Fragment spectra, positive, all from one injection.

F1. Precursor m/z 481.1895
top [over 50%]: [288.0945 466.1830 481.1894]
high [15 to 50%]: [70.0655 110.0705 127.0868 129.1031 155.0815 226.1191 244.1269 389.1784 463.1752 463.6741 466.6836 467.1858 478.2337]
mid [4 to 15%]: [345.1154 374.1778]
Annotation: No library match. No confident formula. Small ions: 127.0868 C6H11N2O+, 110.0705 C5H8N3+, 70.0655 C4H8N+. Often a marker: 110.0705 (histidine immonium), 70.0655 (proline immonium); isomers are possible. RT = 126 s

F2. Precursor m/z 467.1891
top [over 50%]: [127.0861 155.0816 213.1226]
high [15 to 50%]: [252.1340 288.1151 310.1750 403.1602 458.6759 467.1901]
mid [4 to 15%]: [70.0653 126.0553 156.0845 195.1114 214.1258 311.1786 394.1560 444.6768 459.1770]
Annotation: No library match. No confident formula. Small ions: 155.0816 C7H11N2O2+, 126.0553 C6H8NO2+, 70.0653 C4H8N+. RT = 130 s

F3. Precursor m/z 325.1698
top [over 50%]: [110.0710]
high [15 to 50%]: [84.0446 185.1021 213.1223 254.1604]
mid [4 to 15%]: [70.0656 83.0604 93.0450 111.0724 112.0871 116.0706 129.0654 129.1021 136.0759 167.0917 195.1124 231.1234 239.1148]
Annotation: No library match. No confident formula. Small ions: 136.0759 C8H10NO+, 129.0654 C5H9N2O2+, 116.0706 C5H10NO2+, 110.0710 C5H8N3+, 93.0450 C5H5N2+, 84.0446 C4H6NO+, 83.0604 C4H7N2+, 70.0656 C4H8N+. Often a marker: 110.0710 (histidine immonium), 84.0446 (glutamate or glutamine fragment); isomers are possible. RT = 132 s

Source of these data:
Species: Homo sapiens
MS platform: maXis
Preparation in this study: Saliva extracted with standard methanol extraction; C18 reversed-phase UHPLC, Bruker maXis Impact, positive mode LC-MS/MS, 12 min gradient.
Study design: Saliva from ten healthy volunteers was collected at nine time points over a day, with some time points taken before and after tooth brushing. The study profiles saliva metabolite variation over time and with brushing.
Material: saliva
Extract: methanol
Time: time point 3
Title: SEED - Saliva Metabolomics
